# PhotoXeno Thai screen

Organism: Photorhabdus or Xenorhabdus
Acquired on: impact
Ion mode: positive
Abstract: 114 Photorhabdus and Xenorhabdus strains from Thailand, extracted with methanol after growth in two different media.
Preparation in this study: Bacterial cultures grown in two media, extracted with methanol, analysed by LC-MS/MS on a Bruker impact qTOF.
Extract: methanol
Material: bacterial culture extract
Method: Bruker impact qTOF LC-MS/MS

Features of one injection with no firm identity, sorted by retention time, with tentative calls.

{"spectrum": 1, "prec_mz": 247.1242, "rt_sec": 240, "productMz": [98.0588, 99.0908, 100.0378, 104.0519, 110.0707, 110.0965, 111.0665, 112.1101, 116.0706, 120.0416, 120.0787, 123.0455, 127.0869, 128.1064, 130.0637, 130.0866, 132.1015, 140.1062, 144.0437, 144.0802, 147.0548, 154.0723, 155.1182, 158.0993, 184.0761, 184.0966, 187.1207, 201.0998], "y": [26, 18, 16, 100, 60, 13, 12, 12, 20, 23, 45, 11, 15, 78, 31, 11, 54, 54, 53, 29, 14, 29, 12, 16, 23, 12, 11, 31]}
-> Small ions: 116.0706 C5H10NO2+, 110.0965 C7H12N+, 99.0908 C5H11N2+. Formula: undetermined. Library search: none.

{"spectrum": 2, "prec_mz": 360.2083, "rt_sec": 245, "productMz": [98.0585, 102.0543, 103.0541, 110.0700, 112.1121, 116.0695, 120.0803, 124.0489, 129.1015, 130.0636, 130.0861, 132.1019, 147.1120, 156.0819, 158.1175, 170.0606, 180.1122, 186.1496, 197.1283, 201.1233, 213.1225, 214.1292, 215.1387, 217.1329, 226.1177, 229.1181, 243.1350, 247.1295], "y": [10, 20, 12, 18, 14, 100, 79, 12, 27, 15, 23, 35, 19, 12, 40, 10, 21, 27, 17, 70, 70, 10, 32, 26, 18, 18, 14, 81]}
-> Tentative composition C16H30N3O6+. The call may need more than this one scan. Estimated probability 0.61.

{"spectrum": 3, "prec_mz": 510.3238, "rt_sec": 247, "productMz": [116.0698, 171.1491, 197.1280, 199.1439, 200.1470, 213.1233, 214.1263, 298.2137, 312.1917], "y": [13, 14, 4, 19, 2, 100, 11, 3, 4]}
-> Likely CC(C)C(N)C(=O)NC(C(=O)NC(C(=O)N1CCCC1C(=O)N1CCCC1C(=O)O)C(C)C)C(C)C or a close isomer (C25H43N5O6, [M+H]+). Class: Polypeptides. Estimated probability 0.78.
Structure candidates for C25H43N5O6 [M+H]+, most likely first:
- 78% CC(C)C(N)C(=O)NC(C(=O)NC(C(=O)N1CCCC1C(=O)N1CCCC1C(=O)O)C(C)C)C(C)C
- 22% something else

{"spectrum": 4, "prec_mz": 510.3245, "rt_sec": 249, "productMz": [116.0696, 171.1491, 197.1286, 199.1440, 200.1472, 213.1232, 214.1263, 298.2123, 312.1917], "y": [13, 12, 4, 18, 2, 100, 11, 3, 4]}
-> Likely CC(C)C(N)C(=O)NC(C(=O)NC(C(=O)N1CCCC1C(=O)N1CCCC1C(=O)O)C(C)C)C(C)C or a close isomer (C25H43N5O6, [M+H]+). Estimated probability 0.78.
Structure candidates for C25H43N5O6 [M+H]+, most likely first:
- 78% CC(C)C(N)C(=O)NC(C(=O)NC(C(=O)N1CCCC1C(=O)N1CCCC1C(=O)O)C(C)C)C(C)C
- 22% something else

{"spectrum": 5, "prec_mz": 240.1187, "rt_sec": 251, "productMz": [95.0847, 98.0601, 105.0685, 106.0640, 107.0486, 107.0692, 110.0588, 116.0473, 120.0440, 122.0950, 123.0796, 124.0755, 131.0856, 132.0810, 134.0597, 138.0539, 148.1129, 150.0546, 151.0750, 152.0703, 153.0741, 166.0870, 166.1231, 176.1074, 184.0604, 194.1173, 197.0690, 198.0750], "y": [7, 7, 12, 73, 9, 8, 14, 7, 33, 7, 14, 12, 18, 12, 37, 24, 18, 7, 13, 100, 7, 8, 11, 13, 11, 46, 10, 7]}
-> Likely formula C12H17NO4 ([M+H]+, ion C12H18NO4+). A better scan would help confirm this. Estimated probability 0.76.
Structure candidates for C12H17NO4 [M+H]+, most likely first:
- 11% CC1=C(C(=O)O)C(C(C)C)C(C(=O)O)=C(C)N1
- 7% CCCC1C(C(=O)O)=C(C)NC(C)=C1C(=O)O
- 82% something else

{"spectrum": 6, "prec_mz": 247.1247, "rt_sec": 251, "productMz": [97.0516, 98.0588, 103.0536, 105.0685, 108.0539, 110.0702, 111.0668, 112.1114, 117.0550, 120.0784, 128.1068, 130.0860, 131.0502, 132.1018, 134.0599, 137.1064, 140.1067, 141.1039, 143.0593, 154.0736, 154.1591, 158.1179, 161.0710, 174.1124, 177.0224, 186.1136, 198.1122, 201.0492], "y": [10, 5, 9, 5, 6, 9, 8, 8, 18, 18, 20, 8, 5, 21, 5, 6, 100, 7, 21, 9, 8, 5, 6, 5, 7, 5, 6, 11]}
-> Formula: undetermined. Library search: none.

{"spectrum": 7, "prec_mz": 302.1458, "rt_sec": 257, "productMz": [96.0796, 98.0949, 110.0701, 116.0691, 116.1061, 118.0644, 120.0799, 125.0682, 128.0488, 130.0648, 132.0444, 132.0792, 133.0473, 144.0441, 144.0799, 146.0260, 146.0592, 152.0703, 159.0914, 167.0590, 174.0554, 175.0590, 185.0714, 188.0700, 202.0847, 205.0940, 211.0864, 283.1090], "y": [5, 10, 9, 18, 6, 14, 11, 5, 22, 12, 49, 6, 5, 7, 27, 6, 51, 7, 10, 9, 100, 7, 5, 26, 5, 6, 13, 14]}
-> Tentatively trp-pro, NC(Cc1c[nH]c2ccccc12)C(=O)N1CCCC1C(=O)O or a related isomer (C16H19N3O3, [M+H]+). A better scan would help confirm this. Estimated probability 0.66.
Structure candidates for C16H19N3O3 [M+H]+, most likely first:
- 66% trp-pro, NC(Cc1c[nH]c2ccccc12)C(=O)N1CCCC1C(=O)O
- 34% something else

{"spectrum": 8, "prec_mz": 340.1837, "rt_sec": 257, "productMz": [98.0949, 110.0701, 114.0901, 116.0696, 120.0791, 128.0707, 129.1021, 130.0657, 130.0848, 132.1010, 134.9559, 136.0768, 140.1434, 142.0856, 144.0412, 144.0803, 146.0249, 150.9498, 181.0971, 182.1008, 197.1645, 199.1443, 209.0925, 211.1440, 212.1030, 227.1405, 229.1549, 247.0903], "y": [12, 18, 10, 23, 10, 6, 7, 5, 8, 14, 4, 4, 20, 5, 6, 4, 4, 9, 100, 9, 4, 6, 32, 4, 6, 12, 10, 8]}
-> Small ions: 140.1434 C9H18N+, 116.0696 C5H10NO2+, 98.0949 C6H12N+. Candidate ion formulas, none certain: C16H26N3O5+, score 0.16. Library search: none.

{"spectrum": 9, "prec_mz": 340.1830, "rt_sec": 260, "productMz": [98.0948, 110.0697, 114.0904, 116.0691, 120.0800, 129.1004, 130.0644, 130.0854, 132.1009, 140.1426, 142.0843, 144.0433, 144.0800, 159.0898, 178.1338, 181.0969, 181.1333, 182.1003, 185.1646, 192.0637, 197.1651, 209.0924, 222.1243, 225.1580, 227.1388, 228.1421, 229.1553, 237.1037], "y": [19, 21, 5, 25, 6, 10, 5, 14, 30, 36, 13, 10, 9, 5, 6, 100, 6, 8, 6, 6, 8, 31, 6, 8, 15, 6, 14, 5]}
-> Likely formula C16H25N3O5 ([M+H]+, ion C16H26N3O5+). A better scan would help confirm this. Estimated probability 0.77.

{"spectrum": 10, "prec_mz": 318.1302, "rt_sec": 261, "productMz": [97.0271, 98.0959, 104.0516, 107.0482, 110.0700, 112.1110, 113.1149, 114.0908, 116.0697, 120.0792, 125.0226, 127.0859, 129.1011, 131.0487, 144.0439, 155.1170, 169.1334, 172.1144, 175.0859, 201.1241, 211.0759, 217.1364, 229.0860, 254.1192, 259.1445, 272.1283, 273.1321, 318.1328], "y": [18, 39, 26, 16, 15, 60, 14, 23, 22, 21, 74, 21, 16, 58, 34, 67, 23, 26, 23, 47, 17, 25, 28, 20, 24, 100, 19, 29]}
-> Tentative composition C17H20NO5+. A better scan would help confirm this. Estimated probability 0.72.

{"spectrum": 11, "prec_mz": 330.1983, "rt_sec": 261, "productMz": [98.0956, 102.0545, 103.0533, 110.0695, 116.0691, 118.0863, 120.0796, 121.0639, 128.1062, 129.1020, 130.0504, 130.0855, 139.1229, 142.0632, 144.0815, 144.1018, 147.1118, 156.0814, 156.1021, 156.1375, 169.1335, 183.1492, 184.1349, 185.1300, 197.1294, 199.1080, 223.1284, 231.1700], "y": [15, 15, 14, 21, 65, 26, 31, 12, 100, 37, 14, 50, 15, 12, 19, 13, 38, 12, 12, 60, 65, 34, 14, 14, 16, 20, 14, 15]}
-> Tentative composition C15H28N3O5+. A better scan would help confirm this. Estimated probability 0.73.

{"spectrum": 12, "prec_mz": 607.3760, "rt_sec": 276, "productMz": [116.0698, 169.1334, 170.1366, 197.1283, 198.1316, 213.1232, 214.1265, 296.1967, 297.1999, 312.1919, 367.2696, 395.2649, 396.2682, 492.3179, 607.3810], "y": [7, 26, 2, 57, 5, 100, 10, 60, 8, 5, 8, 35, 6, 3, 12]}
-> Tentatively CC(C)C(NC(=O)C1CCCN1)C(=O)NC(C(=O)NC(C(=O)N1CCCC1C(=O)N1CCCC1C(=O)O)C(C)C)C(C)C or a related isomer (C30H50N6O7, [M+H]+). Estimated probability 0.65.
Structure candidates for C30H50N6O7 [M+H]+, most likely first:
- 65% CC(C)C(NC(=O)C1CCCN1)C(=O)NC(C(=O)NC(C(=O)N1CCCC1C(=O)N1CCCC1C(=O)O)C(C)C)C(C)C
- 4% CC(C)C(N)C(=O)N1CCCC1C(=O)NC(C(=O)NC(C(=O)N1CCCC1C(=O)N1CCCC1C(=O)O)C(C)C)C(C)C (in silico)
- 31% something else

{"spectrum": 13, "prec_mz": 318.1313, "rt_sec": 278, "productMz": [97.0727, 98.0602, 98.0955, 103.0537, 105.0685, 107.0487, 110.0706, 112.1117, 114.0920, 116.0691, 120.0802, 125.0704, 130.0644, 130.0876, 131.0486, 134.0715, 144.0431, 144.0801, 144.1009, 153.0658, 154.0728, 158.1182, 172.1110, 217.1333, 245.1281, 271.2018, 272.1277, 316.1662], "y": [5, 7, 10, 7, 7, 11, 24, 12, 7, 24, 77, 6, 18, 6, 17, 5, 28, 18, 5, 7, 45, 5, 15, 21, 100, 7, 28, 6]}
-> Losses from the precursor: CH2O2 to 272.1277. Tentative composition C17H20NO5+. A better scan would help confirm this. Estimated probability 0.72.

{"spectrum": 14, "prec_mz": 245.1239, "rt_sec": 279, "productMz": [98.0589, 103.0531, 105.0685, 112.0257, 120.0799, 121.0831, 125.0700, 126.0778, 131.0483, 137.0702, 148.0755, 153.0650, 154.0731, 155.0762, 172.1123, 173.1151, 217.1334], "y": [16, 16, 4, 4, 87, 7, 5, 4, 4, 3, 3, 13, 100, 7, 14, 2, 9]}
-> Likely cyclo(L-Phe-D-Pro), O=C1NC(Cc2ccccc2)C(=O)N2CCCC12 or a close isomer (C14H16N2O2, [M+H]+). Estimated probability 0.84.
Structure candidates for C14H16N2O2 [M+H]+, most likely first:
- 84% cyclo(L-Phe-D-Pro), O=C1NC(Cc2ccccc2)C(=O)N2CCCC12
- 16% something else

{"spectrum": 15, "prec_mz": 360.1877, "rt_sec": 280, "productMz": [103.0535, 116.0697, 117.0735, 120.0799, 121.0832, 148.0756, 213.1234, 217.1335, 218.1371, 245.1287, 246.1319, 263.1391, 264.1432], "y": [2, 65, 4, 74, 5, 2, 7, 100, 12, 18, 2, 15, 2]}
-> Tentatively Pro-Phe-Pro, O=C(NC(Cc1ccccc1)C(=O)N1CCCC1C(=O)O)C1CCCN1 or a related isomer (C19H25N3O4, [M+H]+). Estimated probability 0.58.
Structure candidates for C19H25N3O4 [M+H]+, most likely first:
- 58% Pro-Phe-Pro, O=C(NC(Cc1ccccc1)C(=O)N1CCCC1C(=O)O)C1CCCN1
- 8% Phe-Pro-Pro, NC(Cc1ccccc1)C(=O)N1CCCC1C(=O)N1CCCC1C(=O)O
- 34% something else

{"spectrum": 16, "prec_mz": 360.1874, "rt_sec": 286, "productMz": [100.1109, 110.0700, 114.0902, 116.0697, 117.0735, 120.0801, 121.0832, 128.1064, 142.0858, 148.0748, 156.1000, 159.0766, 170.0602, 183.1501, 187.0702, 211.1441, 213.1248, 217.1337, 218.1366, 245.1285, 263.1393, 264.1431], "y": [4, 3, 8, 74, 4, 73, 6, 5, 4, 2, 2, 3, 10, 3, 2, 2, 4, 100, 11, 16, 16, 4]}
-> Tentatively Pro-Phe-Pro, O=C(NC(Cc1ccccc1)C(=O)N1CCCC1C(=O)O)C1CCCN1 or a related isomer (C19H25N3O4, [M+H]+). Class: Polypeptides. Estimated probability 0.57.
Structure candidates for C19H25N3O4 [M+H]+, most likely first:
- 57% Pro-Phe-Pro, O=C(NC(Cc1ccccc1)C(=O)N1CCCC1C(=O)O)C1CCCN1
- 8% Phe-Pro-Pro, NC(Cc1ccccc1)C(=O)N1CCCC1C(=O)N1CCCC1C(=O)O
- 35% something else

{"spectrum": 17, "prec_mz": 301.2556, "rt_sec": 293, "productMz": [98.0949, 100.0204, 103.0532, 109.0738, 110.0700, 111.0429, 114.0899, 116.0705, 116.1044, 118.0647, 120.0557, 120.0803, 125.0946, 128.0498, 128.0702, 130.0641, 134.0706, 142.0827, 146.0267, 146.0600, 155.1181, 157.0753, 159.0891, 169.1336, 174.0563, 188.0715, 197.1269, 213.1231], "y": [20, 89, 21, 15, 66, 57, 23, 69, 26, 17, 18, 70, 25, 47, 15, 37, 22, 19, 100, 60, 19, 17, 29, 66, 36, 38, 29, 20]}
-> Small ions: 98.0949 C6H12N+. Formula: undetermined. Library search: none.

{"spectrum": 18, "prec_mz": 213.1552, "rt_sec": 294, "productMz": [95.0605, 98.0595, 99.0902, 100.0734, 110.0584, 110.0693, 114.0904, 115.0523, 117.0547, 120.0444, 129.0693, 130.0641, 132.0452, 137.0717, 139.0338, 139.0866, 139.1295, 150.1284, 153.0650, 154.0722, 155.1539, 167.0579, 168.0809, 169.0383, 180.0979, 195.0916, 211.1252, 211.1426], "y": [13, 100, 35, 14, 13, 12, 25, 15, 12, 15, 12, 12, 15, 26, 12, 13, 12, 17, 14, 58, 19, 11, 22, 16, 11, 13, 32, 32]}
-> Formula: undetermined. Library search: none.

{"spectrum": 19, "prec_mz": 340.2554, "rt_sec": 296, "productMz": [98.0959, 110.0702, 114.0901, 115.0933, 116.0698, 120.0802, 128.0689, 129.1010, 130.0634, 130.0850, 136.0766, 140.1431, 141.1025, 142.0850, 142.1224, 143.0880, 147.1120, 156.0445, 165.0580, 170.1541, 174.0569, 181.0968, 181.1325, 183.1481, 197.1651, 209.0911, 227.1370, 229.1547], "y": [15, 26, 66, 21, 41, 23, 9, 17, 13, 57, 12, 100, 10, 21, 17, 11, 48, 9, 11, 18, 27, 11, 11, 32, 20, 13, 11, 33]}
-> Small ions: 140.1431 C9H18N+, 116.0698 C5H10NO2+, 98.0959 C6H12N+. Candidate ion formulas, none certain: C18H34N3O3+, score 0.19. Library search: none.
